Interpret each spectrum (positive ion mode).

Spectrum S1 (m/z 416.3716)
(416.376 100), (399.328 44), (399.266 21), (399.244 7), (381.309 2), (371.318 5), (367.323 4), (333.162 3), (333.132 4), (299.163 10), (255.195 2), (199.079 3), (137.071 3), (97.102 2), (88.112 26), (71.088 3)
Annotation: Ion formula probably C24H50NO4+. This scan alone may not settle the call. Retention 4.2 min.

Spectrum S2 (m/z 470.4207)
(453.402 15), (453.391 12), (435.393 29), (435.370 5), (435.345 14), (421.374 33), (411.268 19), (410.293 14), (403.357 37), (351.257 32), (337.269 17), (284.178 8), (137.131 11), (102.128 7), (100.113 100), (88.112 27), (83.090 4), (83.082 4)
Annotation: Small ions: 102.128 C6H16N+, 100.113 C6H14N+, 88.112 C5H14N+. No confident formula. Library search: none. Retention 4.2 min.

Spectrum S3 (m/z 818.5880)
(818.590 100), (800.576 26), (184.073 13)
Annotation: Likely formula C44H84NO10P ([M+H]+, ion C44H85NO10P+). This scan alone may not settle the call. Estimated probability 0.74. Retention 4.2 min.
Assigned peaks: 184.073: C5H15NO4P+; 800.576: C44H83NO9P+ (loss of H2O); 818.590: C44H85NO10P+ precursor

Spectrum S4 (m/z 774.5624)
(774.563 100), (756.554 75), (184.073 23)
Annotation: Likely the lipid PC 34:2;O (C42H80NO9P, [M+H]+). Estimated probability 0.75. Retention 4.3 min.
Assigned peaks: 184.073: C5H15NO4P+; 756.554: C42H79NO8P+ (loss of H2O); 774.563: C42H81NO9P+ precursor

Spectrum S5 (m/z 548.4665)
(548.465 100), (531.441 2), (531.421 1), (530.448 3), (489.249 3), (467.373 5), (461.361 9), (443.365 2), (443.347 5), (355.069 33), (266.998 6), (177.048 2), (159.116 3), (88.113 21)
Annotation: Reads as siloxane background ion. Estimated probability 0.95. Retention 4.4 min.

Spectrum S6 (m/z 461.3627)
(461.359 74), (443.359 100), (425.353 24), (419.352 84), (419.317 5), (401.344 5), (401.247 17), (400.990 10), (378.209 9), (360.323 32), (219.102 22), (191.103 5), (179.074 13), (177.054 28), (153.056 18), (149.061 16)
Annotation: Mass differences fit C2H2O to 419.352. Small ions: 153.056 C8H9O3+. No confident formula. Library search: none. Retention 4.4 min.

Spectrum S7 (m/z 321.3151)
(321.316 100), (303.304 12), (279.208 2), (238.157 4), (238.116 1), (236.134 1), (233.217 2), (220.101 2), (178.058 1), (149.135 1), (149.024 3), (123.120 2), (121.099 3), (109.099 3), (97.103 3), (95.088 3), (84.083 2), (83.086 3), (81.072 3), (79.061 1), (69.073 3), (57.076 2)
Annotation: Mass differences fit H2O to 303.304. Small ions: 83.086 C6H11+. No confident formula. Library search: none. Retention 4.5 min.

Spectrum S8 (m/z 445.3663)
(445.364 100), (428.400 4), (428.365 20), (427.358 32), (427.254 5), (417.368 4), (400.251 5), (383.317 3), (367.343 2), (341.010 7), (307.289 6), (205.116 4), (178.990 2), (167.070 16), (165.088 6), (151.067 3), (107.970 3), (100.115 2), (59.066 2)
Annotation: Mass differences fit H2O to 427.358. Tentative formulas, best first: C29H49O3+, score 0.92. Under C29H49O3+: fragments: 427.358 C29H47O2+, 167.070 C9H11O3+. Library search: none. Retention 4.5 min.

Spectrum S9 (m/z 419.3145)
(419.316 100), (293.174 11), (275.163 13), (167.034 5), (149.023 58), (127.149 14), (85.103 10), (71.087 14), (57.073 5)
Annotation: [M+H]+ of C26H42O4; probably Diisononyl phthalate, CC(C)CCCCCCOC(=O)c1ccccc1C(=O)OCCCCCCC(C)C or a near isomer. Estimated probability 0.76. Retention 4.7 min.
Candidates for C26H42O4 [M+H]+, with the chance of each: 76% Diisononyl phthalate, CC(C)CCCCCCOC(=O)c1ccccc1C(=O)OCCCCCCC(C)C; 8% Bis(3,5,5-trimethylhexyl) phthalate, CC(CCOC(=O)c1ccccc1C(=O)OCCC(C)CC(C)(C)C)CC(C)(C)C; 16% something else
Assigned peaks: 127.149: C9H19+; 149.023: C8H5O3+; 167.034: C8H7O4+; 275.163: C17H23O3+; 293.174: C17H25O4+; 419.316: C26H43O4+ precursor

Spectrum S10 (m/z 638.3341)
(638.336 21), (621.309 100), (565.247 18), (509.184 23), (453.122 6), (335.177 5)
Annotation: Ion formula probably C33H54NO7P2+. Estimated probability 0.59. Retention 4.7 min.
Candidates for C33H50O7P2 [M+NH4]+, with the chance of each: 39% CC(C)(C)c1ccc(OP2OCC3(CO2)COP(=O)(Oc2ccc(C(C)(C)C)cc2C(C)(C)C)OC3)c(C(C)(C)C)c1; 61% something else
Assigned peaks: 453.122: C21H27O7P2+; 509.184: C25H35O7P2+; 565.247: C29H43O7P2+ (loss of C4H11N); 621.309: C33H51O7P2+ (loss of NH3); 638.336: C33H54NO7P2+ precursor

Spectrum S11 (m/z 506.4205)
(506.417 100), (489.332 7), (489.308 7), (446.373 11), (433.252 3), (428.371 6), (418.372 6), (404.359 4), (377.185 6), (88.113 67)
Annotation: Tentative formulas, best first: C31H56NO4+, score 0.57. Under C31H56NO4+: fragments: 428.371 C25H50NO4+, 88.113 C5H14N+. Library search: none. Retention 4.7 min.

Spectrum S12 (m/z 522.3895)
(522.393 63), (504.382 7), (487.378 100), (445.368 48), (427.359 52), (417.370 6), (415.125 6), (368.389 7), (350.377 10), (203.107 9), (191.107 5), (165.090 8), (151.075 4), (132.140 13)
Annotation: Tentatively the lipid LPE O-22:1 (C27H56NO6P, [M+H]+). This scan alone may not settle the call. Estimated probability 0.74. Retention 4.7 min.
Assigned peaks: 151.075: C9H11O2+; 191.107: C12H15O2+; 203.107: C13H15O2+; 350.377: C24H48N+; 368.389: C24H50NO+; 504.382: C27H55NO5P+ (loss of H2O); 522.393: C27H57NO6P+ precursor

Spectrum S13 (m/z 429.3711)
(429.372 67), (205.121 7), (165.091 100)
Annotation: Ion formula C29H49O2+; adduct and structure open. This scan alone may not settle the call. Estimated probability 0.96. Retention 4.8 min.
Assigned peaks: 165.091: C10H13O2+; 429.372: C29H49O2+ precursor

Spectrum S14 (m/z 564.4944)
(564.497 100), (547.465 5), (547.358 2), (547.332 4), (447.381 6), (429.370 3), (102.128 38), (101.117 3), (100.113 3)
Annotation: Small ions: 102.128 C6H16N+, 100.113 C6H14N+. No confident formula. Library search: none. Retention 4.9 min.

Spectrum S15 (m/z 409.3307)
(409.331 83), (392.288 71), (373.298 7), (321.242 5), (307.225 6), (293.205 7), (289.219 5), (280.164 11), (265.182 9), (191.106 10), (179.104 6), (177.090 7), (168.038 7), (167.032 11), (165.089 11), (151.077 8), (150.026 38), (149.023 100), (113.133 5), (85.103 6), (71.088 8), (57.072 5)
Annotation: Ion formula probably C25H45O4+. This scan alone may not settle the call. Retention 4.9 min.

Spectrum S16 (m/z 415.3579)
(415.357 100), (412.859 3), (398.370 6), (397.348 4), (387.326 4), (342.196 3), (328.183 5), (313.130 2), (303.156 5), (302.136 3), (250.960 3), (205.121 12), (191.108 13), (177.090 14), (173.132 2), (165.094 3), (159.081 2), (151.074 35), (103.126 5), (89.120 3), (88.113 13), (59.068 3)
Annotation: Ion formula probably C28H47O2+. This scan alone may not settle the call. Retention 4.9 min.

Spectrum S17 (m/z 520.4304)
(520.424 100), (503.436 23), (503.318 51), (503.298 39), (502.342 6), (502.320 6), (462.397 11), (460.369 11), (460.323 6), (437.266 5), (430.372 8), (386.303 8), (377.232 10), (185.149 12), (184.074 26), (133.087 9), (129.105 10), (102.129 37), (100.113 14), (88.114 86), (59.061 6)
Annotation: Small ions: 100.113 C6H14N+, 59.061 C2H7N2+. No confident formula. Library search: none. Retention 5.0 min.

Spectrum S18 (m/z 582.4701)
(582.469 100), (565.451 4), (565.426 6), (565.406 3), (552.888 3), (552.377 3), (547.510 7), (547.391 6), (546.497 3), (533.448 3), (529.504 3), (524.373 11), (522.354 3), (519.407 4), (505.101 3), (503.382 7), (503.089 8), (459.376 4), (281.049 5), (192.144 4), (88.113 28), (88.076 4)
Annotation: Small ions: 88.113 C5H14N+, 88.076 C4H10NO+. No confident formula. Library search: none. Retention 5.0 min.

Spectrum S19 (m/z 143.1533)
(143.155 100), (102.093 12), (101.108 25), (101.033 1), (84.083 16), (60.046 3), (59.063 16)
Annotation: Ion formula probably C8H19N2+. The call may need more than this one scan. Retention 5.0 min.

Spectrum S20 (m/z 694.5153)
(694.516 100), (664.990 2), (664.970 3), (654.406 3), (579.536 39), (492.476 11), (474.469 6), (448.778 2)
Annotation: Tentative formulas, best first: C40H73NO6P+, score 0.25. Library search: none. Retention 5.1 min.

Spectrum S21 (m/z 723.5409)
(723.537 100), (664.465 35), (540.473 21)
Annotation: Tentatively the lipid SM 34:2;O2 (C39H77N2O6P, [M+Na]+). Estimated probability 0.55. Retention 5.2 min.
Assigned peaks: 664.465: C36H68NNaO6P+ (loss of C3H9N); 723.537: C39H77N2NaO6P+ precursor

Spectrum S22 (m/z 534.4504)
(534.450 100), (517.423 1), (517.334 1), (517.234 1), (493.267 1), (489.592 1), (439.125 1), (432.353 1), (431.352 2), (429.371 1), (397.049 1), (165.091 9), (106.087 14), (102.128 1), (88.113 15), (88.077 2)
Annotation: Ion formula probably C33H60NO4+. This scan alone may not settle the call. Estimated probability 0.73. Retention 5.4 min.
Assigned peaks: 88.077: C4H10NO+; 88.113: C5H14N+; 102.128: C6H16N+; 106.087: C4H12NO2+; 165.091: C10H13O2+; 429.371: C29H49O2+; 431.352: C28H47O3+; 517.423: C33H57O4+ (loss of NH3); 534.450: C33H60NO4+ precursor

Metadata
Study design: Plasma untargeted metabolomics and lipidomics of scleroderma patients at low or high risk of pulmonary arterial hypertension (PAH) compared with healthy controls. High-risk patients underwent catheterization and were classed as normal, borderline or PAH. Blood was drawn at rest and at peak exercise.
Sample: run type: pooled QC; method: reversed-phase LC-MS, positive mode, QTOF
Study: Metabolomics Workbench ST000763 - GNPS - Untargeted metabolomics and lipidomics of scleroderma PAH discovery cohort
